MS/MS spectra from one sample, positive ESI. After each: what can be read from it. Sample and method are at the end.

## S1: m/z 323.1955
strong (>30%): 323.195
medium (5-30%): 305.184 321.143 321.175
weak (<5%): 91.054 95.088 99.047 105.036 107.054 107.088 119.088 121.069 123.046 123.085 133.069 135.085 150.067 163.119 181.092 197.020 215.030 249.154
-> Precursor loses H2O to 305.184. Fragments with one fitting formula: 107.088 C8H11+. RT 4.1 min.

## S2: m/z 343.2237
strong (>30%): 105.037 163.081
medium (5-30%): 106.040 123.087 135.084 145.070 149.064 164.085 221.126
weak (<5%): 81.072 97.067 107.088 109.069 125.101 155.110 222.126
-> Tentative composition C22H31O3+. The call may need more than this one scan. Much of the strong signal is not assigned to this ion. RT 4.1 min.

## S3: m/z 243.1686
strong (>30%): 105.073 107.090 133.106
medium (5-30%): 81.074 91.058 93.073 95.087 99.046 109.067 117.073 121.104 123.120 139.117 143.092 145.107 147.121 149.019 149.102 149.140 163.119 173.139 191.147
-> Fragments with one fitting formula: 149.140 C5H17N4O+. RT 4.2 min.

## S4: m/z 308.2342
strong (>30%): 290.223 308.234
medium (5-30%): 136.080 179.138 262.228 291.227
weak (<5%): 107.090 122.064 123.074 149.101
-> Precursor loses H2O to 290.223, CH2O2 to 262.228. Tentative formulas, best first: C17H30N3O2+ (score 0.26, explains 26%). RT 4.2 min.

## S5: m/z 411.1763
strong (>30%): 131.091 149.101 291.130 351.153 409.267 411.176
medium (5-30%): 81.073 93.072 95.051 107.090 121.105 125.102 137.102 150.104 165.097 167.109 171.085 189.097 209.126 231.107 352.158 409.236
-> Precursor loses C2H4O2 to 351.153. RT 4.4 min.

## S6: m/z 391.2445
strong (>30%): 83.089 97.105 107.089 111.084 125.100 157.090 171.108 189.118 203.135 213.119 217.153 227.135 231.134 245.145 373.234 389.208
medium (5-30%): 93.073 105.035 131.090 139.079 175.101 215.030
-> Tentative composition C21H36NaO5+. This ion alone may not settle the call. Much of the strong signal is not assigned to this ion. RT 4.4 min.

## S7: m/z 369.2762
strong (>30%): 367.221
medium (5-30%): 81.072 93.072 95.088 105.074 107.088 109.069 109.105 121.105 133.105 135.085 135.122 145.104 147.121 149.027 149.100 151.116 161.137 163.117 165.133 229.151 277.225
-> Fragments with one fitting formula: 93.072 C7H9+. RT 4.5 min.

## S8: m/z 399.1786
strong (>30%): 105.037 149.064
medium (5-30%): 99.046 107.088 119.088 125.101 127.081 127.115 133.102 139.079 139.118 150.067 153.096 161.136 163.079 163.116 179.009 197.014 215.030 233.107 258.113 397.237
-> Tentative composition C23H27O6+. A better scan would help confirm this. Much of the strong signal is not assigned to this ion. RT 4.5 min.

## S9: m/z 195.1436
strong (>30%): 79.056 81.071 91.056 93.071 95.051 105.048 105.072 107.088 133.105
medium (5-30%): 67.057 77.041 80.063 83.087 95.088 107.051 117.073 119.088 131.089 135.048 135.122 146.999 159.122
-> Precursor loses 2 H2O to 159.122, C2H4O2 to 135.122. RT 4.7 min.

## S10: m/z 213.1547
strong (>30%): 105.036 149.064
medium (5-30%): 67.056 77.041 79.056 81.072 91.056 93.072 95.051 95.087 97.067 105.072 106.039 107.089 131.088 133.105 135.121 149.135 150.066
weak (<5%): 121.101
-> No annotation. RT 4.7 min.

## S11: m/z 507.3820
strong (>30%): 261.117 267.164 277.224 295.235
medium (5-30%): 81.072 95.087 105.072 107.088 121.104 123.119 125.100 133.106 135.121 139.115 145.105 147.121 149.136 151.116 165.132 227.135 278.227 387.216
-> Fragments with one fitting formula: 95.087 C7H11+, 81.072 C6H9+. RT 4.7 min.

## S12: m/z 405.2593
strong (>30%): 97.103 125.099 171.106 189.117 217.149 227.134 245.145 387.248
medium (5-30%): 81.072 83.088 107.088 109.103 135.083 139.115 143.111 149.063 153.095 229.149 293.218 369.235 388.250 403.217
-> Precursor loses H2O to 387.248. Fragments with one fitting formula: 109.103 C8H13+, 97.103 C7H13+. RT 4.7 min.

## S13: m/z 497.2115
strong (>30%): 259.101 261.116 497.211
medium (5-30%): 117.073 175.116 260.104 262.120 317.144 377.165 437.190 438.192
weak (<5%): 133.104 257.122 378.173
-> Precursor loses C2H4O2 to 437.190. Tentative formulas, best first: C27H33N2O5S+ (score 0.12, explains 100%). RT 4.8 min.

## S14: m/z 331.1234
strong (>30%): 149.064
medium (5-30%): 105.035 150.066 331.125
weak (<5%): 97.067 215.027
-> Tentative formulas, best first: C16H19N4O2S+ (score 0.37, explains 83%). RT 4.8 min.

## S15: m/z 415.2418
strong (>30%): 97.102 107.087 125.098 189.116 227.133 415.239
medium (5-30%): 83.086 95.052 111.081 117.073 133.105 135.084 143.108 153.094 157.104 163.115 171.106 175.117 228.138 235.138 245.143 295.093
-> Fragments with one fitting formula: 107.087 C8H11+, 97.102 C7H13+, 83.086 C6H11+. RT 4.9 min.

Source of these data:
Organism or sample type: Homo sapiens
Instrument: maXis
Preparation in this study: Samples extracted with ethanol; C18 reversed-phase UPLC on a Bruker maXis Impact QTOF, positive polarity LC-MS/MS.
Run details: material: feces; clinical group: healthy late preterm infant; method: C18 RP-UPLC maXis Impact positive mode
